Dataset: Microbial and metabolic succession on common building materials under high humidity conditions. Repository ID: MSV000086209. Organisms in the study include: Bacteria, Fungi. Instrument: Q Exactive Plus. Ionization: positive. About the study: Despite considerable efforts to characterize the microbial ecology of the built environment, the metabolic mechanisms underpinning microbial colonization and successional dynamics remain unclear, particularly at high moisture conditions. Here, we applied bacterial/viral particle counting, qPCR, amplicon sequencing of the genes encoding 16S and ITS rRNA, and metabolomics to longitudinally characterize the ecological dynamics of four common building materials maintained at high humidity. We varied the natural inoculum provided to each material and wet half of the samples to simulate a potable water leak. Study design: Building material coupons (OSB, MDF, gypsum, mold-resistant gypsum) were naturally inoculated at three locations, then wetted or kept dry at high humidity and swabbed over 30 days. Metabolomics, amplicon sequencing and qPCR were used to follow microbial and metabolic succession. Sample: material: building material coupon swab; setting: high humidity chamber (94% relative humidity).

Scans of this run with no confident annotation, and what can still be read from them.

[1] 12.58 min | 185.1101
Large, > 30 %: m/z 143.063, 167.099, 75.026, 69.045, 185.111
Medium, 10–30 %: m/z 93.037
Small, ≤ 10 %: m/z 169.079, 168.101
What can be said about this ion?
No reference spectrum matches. No confident formula. Precursor loses H2O to 167.099, C3H6 to 143.063. Low-mass fragments fit 69.045 C3H5N2+.

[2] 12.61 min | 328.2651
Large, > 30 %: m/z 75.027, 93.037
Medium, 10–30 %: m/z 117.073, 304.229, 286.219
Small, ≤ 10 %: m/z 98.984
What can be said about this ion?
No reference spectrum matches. Ranked ion formulas (unconfirmed): C19H38NOS+ (score 0.30, explains 65%). Precursor loses C3H6 to 286.219.

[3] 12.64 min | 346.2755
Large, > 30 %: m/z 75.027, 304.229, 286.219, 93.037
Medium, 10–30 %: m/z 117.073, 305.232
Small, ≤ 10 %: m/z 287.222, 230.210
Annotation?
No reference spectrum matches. Ranked ion formulas (unconfirmed): C19H40NO2S+ (score 0.12, explains 79%). Precursor loses C3H6 to 304.229.

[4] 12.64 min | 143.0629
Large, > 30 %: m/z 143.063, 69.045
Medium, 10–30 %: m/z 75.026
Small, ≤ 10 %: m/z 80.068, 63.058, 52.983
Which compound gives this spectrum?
C6H11N2S+; most likely C6H10N2S as [M+H]+. No structure assigned.
Assigned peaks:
- 143.063 = C6H11N2S+ (precursor)
- 75.026 = C3H7S+ (C3H4N2 lost)
- 69.045 = C3H5N2+ (C3H6S lost)

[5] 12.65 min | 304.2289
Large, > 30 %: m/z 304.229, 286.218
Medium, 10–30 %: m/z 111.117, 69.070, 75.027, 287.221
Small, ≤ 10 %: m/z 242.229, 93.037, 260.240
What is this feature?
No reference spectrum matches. Ranked ion formulas (unconfirmed): C16H34NO2S+ (score 0.41, explains 76%). Precursor loses H2O to 286.218. Low-mass fragments fit 111.117 C8H15+, 69.070 C5H9+.

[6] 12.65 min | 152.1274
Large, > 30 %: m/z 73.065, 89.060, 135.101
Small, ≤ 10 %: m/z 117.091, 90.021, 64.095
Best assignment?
[M+NH4]+ of C6H14O3, probably 2-(2-Ethoxyethoxy)ethanol, CCOCCOCCO. Likely class: Organooxygen compounds.
Assigned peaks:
- 135.101 = C6H15O3+ (NH3 lost)
- 117.091 = C6H13O2+ (H2O + NH3 lost)
- 89.060 = C4H9O2+ (C2H9NO lost)
- 73.065 = C4H9O+ (C2H9NO2 lost)
Chance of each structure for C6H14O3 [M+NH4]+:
- 2-(2-Ethoxyethoxy)ethanol, CCOCCOCCO, p=0.81
- other, p=0.19

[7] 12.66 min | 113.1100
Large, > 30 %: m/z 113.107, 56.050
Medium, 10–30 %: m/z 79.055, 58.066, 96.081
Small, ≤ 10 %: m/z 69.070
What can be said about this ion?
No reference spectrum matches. No confident formula. Low-mass fragments fit 56.050 C3H6N+.

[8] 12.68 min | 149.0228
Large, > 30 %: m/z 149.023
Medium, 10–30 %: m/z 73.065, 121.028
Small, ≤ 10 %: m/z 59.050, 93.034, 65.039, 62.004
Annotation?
The ion is C8H5O3+. Possibly formed in the source.

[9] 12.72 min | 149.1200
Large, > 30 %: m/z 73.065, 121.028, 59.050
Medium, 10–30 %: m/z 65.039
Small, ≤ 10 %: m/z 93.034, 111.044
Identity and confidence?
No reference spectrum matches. No confident formula.

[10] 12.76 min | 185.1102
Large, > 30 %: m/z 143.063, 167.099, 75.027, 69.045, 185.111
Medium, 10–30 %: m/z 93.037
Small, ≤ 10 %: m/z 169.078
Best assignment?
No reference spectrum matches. No confident formula. Precursor loses H2O to 167.099, C3H6 to 143.063. Low-mass fragments fit 69.045 C3H5N2+.

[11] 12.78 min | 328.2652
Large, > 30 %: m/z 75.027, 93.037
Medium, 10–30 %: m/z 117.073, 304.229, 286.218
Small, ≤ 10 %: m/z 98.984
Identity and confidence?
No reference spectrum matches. Ranked ion formulas (unconfirmed): C19H38NOS+ (score 0.09, explains 61%).

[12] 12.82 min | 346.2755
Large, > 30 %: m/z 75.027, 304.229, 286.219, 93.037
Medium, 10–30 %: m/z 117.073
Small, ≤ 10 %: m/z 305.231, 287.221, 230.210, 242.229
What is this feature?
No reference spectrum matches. Ranked ion formulas (unconfirmed): C19H40NO2S+ (score 0.12, explains 78%). Precursor loses C3H6 to 304.229.

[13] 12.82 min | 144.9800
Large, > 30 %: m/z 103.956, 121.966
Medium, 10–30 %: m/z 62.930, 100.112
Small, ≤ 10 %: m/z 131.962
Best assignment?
Likely inorganic or metal-containing ion.

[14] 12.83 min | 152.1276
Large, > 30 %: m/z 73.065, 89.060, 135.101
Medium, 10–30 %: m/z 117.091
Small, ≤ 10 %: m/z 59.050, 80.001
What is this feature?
[M+NH4]+ of C6H14O3, probably 2-(2-Ethoxyethoxy)ethanol, CCOCCOCCO.
Assigned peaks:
- 135.101 = C6H15O3+ (NH3 lost)
- 117.091 = C6H13O2+ (H2O + NH3 lost)
- 89.060 = C4H9O2+ (C2H9NO lost)
- 73.065 = C4H9O+ (C2H9NO2 lost)
- 59.050 = C3H7O+ (C3H11NO2 lost)
Chance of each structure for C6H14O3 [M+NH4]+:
- 2-(2-Ethoxyethoxy)ethanol, CCOCCOCCO, p=0.81
- other, p=0.19

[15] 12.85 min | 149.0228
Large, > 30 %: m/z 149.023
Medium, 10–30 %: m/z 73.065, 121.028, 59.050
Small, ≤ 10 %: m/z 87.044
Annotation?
The ion is C8H5O3+. A better scan would help confirm this.
